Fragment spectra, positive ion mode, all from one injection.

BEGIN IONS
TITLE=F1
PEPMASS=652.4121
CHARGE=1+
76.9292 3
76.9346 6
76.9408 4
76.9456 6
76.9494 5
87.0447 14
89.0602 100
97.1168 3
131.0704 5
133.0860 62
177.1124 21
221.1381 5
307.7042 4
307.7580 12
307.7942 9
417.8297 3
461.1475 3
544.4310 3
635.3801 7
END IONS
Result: [M+NH4]+ of C28H58O15; best candidate, uncertain: HO-PEG14-OH, OCCOCCOCCOCCOCCOCCOCCOCCOCCOCCOCCOCCOCCOCCO. Class: Organooxygen compounds. It comes off at 226 s.
Peak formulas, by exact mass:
- 221.1381: C10H21O5+
- 177.1124: C8H17O4+
- 133.0860: C6H13O3+
- 131.0704: C6H11O3+
- 89.0602: C4H9O2+
- 87.0447: C4H7O2+
Possible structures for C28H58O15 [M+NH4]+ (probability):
- HO-PEG14-OH, OCCOCCOCCOCCOCCOCCOCCOCCOCCOCCOCCOCCOCCOCCO, p=61%
- none of these, p=39%

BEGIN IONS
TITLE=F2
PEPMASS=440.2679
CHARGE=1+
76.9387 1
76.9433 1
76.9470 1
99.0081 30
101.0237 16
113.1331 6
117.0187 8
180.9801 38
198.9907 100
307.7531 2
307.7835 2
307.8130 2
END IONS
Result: [M+NH4]+ of C20H38O7S; probably Docusate, CCCCC(CC)COC(=O)CC(C(=O)OCC(CC)CCCC)S(=O)(=O)O or a near isomer. It comes off at 407 s.
Peak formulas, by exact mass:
- 198.9907: C4H7O7S+
- 180.9801: C4H5O6S+
- 117.0187: C4H5O4+
- 113.1331: C8H17+
- 101.0237: C4H5O3+
- 99.0081: C4H3O3+
Possible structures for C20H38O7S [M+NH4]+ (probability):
- Docusate, CCCCC(CC)COC(=O)CC(C(=O)OCC(CC)CCCC)S(=O)(=O)O, p=33%
- 1,4-di(octan-3-yloxy)-1,4-dioxobutane-2-sulfonic acid, CCCCCC(CC)OC(=O)CC(C(=O)OC(CC)CCCCC)S(=O)(=O)O, p=4%
- 1,4-dioctoxy-1,4-dioxobutane-2-sulfonic acid, CCCCCCCCOC(=O)CC(C(=O)OCCCCCCCC)S(=O)(=O)O, p=3%
- none of these, p=60%

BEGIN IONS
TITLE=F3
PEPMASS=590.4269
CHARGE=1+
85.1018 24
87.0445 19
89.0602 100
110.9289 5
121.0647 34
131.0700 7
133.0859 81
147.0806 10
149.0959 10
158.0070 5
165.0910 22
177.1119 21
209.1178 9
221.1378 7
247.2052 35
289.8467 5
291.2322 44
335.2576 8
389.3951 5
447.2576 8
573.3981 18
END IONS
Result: Tentatively CCCCCCCCCc1ccc(OCCOCCOCCOCCOCCOCCOCCOCCO)cc1 or a related isomer (C31H56O9, [M+NH4]+). Class: Phenol ethers. It comes off at 410 s.
Peak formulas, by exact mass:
- 573.3981: C31H57O9+ (loss of NH3)
- 447.2576: C22H39O9+ (loss of C9H21N)
- 291.2322: C19H31O2+
- 247.2052: C17H27O+
- 209.1178: C12H17O3+
- 165.0910: C10H13O2+
- 149.0959: C10H13O+
- 147.0806: C10H11O+
- 131.0700: C6H11O3+
- 121.0647: C8H9O+
- 87.0445: C4H7O2+
- 85.1018: C6H13+
Possible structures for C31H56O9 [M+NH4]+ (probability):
- CCCCCCCCCc1ccc(OCCOCCOCCOCCOCCOCCOCCOCCO)cc1, p=30%
- CCCCCCC(C)(C)c1ccc(OCCOCCOCCOCCOCCOCCOCCOCCO)cc1, p=20%
- none of these, p=50%

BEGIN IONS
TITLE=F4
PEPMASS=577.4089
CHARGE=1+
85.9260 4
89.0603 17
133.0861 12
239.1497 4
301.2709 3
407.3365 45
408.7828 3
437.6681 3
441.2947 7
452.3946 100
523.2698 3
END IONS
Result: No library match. No formula scored well. Low-mass fragments fit 133.0861 C6H13O3+, 89.0603 C4H9O2+. It comes off at 423 s.

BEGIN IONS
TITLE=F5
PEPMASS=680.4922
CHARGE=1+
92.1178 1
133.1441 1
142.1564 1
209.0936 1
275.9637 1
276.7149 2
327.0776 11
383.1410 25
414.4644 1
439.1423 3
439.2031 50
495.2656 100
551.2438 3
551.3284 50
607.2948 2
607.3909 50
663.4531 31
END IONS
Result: Ion formula probably C33H71NNaO11+. This ion alone may not settle the call. It comes off at 424 s.

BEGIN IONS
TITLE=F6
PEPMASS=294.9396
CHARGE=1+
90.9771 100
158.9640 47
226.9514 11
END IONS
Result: Reads as inorganic or metal-containing ion. It comes off at 530 s.

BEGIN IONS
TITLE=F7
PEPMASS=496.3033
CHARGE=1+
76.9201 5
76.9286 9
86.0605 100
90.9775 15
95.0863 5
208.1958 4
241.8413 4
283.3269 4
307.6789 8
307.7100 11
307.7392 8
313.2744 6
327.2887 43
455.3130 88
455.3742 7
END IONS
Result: Ion formula probably C23H47NO8P+. It comes off at 537 s.
Peak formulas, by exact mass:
- 327.2887: C20H39O3+ (loss of C3H8NO5P)
- 313.2744: C19H37O3+ (loss of C4H10NO5P)
- 95.0863: C7H11+
- 86.0605: C4H8NO+
Possible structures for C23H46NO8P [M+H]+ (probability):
- CCCCCCCCCCCCCCCC(=O)OCC(O)COP(=O)(O)OCCNC(C)=O, p=39%
- none of these, p=61%

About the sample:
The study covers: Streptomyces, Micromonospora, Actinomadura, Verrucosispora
Acquired on: Q Exactive
Medium: medium A1
Material: bacterial culture crude extract
Extract: ethyl acetate
Time: 7 days
Method: Q Exactive, C18, positive mode
Strain: PTE-051
Project: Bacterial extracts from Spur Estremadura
